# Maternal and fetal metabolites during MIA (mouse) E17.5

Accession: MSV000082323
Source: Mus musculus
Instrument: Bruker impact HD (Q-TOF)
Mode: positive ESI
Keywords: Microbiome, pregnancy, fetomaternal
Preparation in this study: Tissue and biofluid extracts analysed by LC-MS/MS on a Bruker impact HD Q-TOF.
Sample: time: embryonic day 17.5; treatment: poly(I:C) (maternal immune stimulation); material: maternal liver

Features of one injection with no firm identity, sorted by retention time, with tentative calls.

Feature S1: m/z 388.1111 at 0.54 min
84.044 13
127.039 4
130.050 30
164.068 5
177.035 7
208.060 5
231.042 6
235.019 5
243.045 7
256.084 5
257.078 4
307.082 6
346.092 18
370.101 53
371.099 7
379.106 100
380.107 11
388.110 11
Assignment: Precursor loses H2O to 370.101. By mass alone: 130.050 C5H8NO3+, 84.044 C4H6NO+. No formula scored well. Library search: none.

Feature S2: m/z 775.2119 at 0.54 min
137.046 13
177.033 22
179.049 6
231.043 21
235.023 11
238.074 12
243.048 10
245.058 7
269.092 10
274.092 8
275.100 6
276.146 7
355.076 12
421.083 16
484.111 9
550.125 20
757.200 9 C26H41N6O16S2+
775.211 100 C26H43N6O17S2+ precursor
Assignment: Best ion formula, uncertain: C26H43N6O17S2+. (p = 0.59).
Chance of each structure for C26H42N6O17S2 [M+H]+: NC(CCC(=O)NC(CSSCC(NC(=O)CCC(NCC(=O)C(O)C(O)C(O)CO)C(=O)O)C(=O)NCC(=O)O)C(=O)NCC(=O)O)C(=O)O (in silico) 0.17 | something else 0.83

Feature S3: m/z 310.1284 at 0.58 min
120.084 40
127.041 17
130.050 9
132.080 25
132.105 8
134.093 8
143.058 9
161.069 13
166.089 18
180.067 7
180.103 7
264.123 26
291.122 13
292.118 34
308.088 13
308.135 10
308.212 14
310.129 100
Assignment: Best ion formula, uncertain: C15H20NO6+.

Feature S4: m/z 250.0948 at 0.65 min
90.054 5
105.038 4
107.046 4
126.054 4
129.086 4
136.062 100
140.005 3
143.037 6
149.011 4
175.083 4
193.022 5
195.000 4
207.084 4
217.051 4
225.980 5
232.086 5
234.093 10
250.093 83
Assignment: No formula scored well. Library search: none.

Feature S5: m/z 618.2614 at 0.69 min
85.027 6 C4H5O2+
132.102 8 C6H14NO2+
137.046 5 C4H9O5+
144.101 6
210.113 14 C11H16NO3+
230.141 19 C11H20NO4+
240.126 5
248.148 6
258.135 26 C12H20NO5+
276.145 100 C12H22NO6+
277.147 14
420.185 4 C18H30NO10+
438.200 25 C18H32NO11+
439.203 6
540.011 5
600.248 61 C24H42NO16+
601.255 22
618.257 43 C24H44NO17+ precursor
Assignment: Ion C24H44NO17+, likely [M+H]+ of C24H43NO17; structure open. (p = 0.86)

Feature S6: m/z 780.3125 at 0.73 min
85.029 6 C4H5O2+
145.052 5
166.088 5 C9H12NO2+
212.131 8
230.140 22 C11H20NO4+
240.123 7 C12H18NO4+
252.053 4
258.134 22 C12H20NO5+
276.145 100 C12H22NO6+
277.151 18
328.140 5 C15H22NO7+
438.198 33 C18H32NO11+
439.203 8
600.251 6 C24H42NO16+
762.301 20 C30H52NO21+
763.312 14
777.252 8
780.314 62 C30H54NO22+ precursor
Assignment: Ion C30H54NO22+, likely [M+H]+ of C30H53NO22; structure open. Class: Organooxygen compounds. (p = 0.84)

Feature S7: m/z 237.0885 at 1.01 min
81.030 7
142.052 15
144.079 7
145.050 7 C6H9O4+
146.060 16 C9H8NO+
148.080 14
155.079 10
176.099 7
190.091 14
192.065 100 C10H10NO3+
193.065 14
195.019 11
198.123 7
200.046 18
200.068 7
218.085 9
219.057 7
237.085 13 C11H13N2O4+ precursor
Assignment: Best ion formula, uncertain: C11H13N2O4+. This scan alone may not settle the call. (p = 0.80)

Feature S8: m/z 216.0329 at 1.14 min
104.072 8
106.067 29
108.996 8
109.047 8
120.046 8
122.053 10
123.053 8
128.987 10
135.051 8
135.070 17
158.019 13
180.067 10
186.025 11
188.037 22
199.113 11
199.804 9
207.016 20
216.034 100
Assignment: Best ion formula, uncertain: C8H10NO4S+.
